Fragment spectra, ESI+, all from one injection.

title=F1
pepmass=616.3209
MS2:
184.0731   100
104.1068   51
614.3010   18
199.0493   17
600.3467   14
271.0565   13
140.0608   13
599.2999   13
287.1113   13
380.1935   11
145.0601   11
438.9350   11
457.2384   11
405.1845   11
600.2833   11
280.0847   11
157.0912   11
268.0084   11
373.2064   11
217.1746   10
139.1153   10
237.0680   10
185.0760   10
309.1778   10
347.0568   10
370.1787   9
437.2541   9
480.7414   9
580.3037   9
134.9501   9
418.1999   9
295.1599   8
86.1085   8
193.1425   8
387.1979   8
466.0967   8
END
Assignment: Small ions: 145.0601 C5H9N2O3+, 104.1068 C5H14NO+. Commonly read as 104.1068 (choline), though other structures fit. It comes off at 300 s.

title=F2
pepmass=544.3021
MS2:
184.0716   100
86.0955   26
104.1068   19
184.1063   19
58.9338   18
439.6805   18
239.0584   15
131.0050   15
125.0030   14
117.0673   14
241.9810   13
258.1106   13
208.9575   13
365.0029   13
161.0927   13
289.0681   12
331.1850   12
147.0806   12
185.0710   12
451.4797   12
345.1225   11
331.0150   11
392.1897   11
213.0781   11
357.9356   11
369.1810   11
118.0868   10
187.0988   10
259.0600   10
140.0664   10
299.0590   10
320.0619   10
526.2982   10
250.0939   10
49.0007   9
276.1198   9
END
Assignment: Small ions: 118.0868 C5H12NO2+, 104.1068 C5H14NO+, 86.0955 C5H12N+. Commonly read as 104.1068 (choline), though other structures fit. It comes off at 318 s.

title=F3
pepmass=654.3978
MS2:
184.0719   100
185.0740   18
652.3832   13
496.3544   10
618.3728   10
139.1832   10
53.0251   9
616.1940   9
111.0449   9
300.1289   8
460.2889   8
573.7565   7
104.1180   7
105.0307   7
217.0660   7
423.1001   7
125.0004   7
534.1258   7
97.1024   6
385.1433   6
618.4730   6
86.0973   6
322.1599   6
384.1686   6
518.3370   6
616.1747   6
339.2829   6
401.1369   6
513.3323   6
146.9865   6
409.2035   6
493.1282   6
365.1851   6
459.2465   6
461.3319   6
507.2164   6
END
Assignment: Small ions: 111.0449 C6H7O2+, 104.1180 C4H14N3+, 86.0973 C5H12N+. It comes off at 408 s.

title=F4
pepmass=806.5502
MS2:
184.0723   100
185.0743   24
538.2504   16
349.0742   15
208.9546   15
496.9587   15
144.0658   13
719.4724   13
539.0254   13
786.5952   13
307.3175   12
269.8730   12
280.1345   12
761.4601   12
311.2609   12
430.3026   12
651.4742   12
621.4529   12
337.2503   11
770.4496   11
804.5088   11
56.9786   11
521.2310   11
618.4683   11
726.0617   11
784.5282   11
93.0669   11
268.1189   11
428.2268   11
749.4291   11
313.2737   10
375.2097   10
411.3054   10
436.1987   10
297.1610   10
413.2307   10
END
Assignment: Best ion formula, uncertain: C42H81NO11P+. This scan alone may not settle the call. It comes off at 526 s.

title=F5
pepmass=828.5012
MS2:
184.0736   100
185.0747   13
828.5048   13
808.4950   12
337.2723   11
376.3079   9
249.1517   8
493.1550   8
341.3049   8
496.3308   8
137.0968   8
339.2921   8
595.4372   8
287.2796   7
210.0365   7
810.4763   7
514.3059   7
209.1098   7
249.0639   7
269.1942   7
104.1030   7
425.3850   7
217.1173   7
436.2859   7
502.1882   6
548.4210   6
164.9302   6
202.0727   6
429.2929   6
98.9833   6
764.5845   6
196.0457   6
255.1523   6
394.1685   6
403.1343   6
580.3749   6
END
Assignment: Losses from the precursor: HF to 808.4950. Small ions: 137.0968 C9H13O+. It comes off at 455 s.

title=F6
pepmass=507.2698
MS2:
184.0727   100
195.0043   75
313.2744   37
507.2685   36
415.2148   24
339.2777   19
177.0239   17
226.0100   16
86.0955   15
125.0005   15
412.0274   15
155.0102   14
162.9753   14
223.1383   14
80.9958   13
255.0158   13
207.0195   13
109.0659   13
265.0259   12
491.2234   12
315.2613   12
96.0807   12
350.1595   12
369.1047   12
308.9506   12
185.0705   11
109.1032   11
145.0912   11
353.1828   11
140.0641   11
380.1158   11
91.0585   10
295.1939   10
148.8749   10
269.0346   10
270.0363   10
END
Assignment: Small ions: 96.0807 C6H10N+, 86.0955 C5H12N+. It comes off at 420 s.

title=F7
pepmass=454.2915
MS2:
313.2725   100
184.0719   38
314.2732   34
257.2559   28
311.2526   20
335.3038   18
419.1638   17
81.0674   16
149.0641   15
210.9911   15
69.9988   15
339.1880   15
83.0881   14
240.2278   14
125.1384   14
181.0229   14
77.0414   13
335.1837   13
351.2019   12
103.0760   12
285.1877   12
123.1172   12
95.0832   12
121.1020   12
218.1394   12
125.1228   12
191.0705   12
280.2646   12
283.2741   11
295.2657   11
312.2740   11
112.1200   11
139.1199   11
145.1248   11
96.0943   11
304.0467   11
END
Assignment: Best ion formula, uncertain: C21H45NO7P+. It comes off at 400 s.

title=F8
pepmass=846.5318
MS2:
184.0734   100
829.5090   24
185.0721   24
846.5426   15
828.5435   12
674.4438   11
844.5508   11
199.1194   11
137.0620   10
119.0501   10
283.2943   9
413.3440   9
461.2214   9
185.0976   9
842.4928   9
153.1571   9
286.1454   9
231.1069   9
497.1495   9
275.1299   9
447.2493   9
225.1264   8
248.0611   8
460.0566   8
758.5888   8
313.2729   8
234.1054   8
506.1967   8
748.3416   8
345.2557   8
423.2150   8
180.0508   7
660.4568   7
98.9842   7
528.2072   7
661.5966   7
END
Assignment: Losses from the precursor: NH3 to 829.5090. It comes off at 469 s.

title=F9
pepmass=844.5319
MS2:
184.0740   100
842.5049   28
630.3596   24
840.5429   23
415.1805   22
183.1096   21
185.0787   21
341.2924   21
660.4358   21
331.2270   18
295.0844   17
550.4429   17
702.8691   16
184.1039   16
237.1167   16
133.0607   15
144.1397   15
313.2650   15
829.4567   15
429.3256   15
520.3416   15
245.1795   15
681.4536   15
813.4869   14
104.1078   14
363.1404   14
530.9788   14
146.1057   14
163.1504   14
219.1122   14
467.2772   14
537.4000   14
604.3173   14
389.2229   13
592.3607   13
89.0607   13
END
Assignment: Small ions: 104.1078 C5H14NO+, 89.0607 C4H9O2+. It comes off at 501 s.

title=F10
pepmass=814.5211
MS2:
184.0730   100
814.5242   28 [precursor]
341.3076   25 [C24H39N+•]
792.4869   18
812.5142   14
59.9729   12
323.1951   12
226.9473   11 [C3H2NO9P+•]
310.3213   11
364.2585   11
342.3065   11
794.5020   11
633.4272   10 [C37H62O6P+ (C6H15NO5 lost)]
283.2636   10 [C18H35O2+]
149.1270   10
537.3894   10 [C28H58O7P+]
239.1345   10
798.6377   10
187.0687   10
397.2364   10
665.3690   10
225.1379   9
590.4554   9 [C32H65NO6P+]
206.1135   9
399.9709   9
426.1596   9
530.5158   9 [C32H68NO4+]
570.9739   9
167.0813   9
175.0760   9 [C11H11O2+]
281.2898   9
716.4619   9
717.0261   9
812.4702   9
480.3571   9
491.1830   9
END
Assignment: Best ion formula, uncertain: C43H77NO11P+. Confidence 0.58. It comes off at 498 s.

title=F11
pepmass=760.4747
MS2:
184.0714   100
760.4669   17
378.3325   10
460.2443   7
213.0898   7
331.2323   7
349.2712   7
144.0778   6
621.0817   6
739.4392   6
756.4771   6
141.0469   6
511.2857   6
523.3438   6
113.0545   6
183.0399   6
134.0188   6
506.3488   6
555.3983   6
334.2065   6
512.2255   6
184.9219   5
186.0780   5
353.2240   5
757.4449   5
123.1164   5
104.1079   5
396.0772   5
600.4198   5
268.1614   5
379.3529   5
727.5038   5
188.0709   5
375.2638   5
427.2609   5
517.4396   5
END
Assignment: Small ions: 123.1164 C9H15+, 104.1079 C5H14NO+. It comes off at 502 s.

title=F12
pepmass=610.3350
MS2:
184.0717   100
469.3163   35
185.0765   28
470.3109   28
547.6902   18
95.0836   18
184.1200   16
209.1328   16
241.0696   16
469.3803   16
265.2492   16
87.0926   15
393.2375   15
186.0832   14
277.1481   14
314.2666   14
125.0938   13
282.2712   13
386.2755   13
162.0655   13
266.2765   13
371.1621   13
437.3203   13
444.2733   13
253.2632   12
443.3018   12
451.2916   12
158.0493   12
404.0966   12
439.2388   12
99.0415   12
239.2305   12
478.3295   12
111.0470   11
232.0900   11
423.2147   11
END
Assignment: Losses from the precursor: C2H8NO4P to 469.3163. Small ions: 87.0926 C4H11N2+. It comes off at 417 s.

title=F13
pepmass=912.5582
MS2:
184.0750   100
912.5587   25 [precursor]
910.5617   14
909.5765   11
185.0780   10
172.1220   10
661.4385   8
185.1194   8
879.5836   8
908.5358   8
125.0029   8
896.5487   8
876.5361   8 [C48H79NO11P+ (2 H2O lost)]
293.1451   7
277.2080   7
342.2926   7
649.4788   7
86.0901   7
602.3555   7
611.3216   7
379.3144   7
909.5295   7
191.1119   7
214.1271   7
431.2314   7
895.5715   7
898.4670   7
412.1328   7
598.2934   7
874.6324   7
554.3544   7
633.4888   7
693.4736   7
104.1050   6
576.2218   6 [C25H39NO12P+]
708.5206   6
END
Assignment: Best ion formula, uncertain: C48H83NO13P+. Confidence 0.58. It comes off at 503 s.

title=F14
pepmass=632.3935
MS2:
184.0725   100
185.0730   8
124.9986   8
489.3661   7
108.9787   6
506.3577   6 [C26H53NO6P+ (C6H6O3 lost)]
328.4055   6
196.0347   5
95.0953   5
544.2117   5
81.0657   5
475.3737   5
86.0937   5
100.0431   5
231.1130   4 [C11H20O3P+]
273.1420   4
313.2703   4
141.1649   4
183.0049   4 [C4H8O6P+]
207.9932   4
186.0737   4
197.1049   4
337.1738   4
437.9235   4
459.2911   4
150.8778   4
173.0987   4
354.8922   4
598.2908   4
169.0867   4
247.1977   4
308.2802   4
317.2162   4
422.2626   4
154.9434   4
164.0074   4
END
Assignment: Tentatively the lipid PC 24:2;O2 (C32H60NO10P, [M+H-H2O]+). Confidence 0.58. It comes off at 451 s.

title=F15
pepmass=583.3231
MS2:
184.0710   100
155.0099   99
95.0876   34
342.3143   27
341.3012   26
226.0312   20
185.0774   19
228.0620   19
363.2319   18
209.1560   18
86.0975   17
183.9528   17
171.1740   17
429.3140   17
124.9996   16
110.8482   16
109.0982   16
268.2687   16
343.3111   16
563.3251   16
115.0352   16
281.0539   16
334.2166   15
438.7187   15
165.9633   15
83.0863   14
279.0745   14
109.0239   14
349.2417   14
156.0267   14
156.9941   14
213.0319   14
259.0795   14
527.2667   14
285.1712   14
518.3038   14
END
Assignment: Small ions: 83.0863 C6H11+. It comes off at 438 s.

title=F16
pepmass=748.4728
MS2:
184.0730   100
185.0762   13
698.4308   11
699.4493   9
421.2281   8
491.3904   7
179.0681   6
86.1010   6
288.1223   6
158.8900   5
613.4554   5
447.2740   5
631.3580   5 [C32H56O10P+ (C6H15NO lost)]
199.0911   5
308.1437   5 [C23H18N+]
688.3204   5
201.0904   5 [C13H13O2+]
608.3719   5
209.1039   5
220.0341   5
317.0778   5 [C13H18O7P+]
341.3037   5 [C21H41O3+]
216.1561   5
350.2560   5
607.3557   5
393.3004   5 [C24H41O4+]
604.3709   5
133.0882   4
427.2098   4 [C18H36O9P+]
446.1815   4
468.1541   4
505.3511   4 [C30H49O6+]
571.3951   4 [C28H60O9P+ (C10H11NO2 lost)]
746.4437   4
185.0928   4 [C6H18O4P+]
315.1622   4
END
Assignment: Best ion formula, uncertain: C38H71NO11P+. Confidence 0.58. It comes off at 463 s.

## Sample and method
Organism: Mus musculus
MS platform: maXis
Sample: sex: female; genotype: specific pathogen free; extract: ethanol-water (9:1); method: extraction ethanol-water (9:1); C18 positive ESI; health: healthy
Dataset: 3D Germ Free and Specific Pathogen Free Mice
Keywords: mouse
Accession: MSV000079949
